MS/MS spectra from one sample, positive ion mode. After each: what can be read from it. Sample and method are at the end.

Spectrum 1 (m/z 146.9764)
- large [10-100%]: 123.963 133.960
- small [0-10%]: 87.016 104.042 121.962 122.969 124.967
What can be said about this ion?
Likely inorganic or metal-containing ion. Estimated probability 0.80. Elutes at 524 s.

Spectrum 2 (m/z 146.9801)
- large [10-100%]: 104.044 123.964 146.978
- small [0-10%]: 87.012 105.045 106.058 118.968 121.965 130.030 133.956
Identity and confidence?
Likely inorganic or metal-containing ion. Estimated probability 0.80. Elutes at 523 s.

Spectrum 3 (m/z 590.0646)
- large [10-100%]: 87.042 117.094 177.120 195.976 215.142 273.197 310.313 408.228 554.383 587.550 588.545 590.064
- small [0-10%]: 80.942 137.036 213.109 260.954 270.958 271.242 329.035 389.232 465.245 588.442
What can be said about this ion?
Likely inorganic or metal-containing ion. A better scan would help confirm this. Estimated probability 0.78. Elutes at 525 s.

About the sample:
Species: Homo sapiens
Mass spectrometer: impact
Method: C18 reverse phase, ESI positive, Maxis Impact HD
Time: day 6
Material: feces
Extract: ethanol-water (9:1)
Clinical group: healthy
Project: Malawi Legume Study
MassIVE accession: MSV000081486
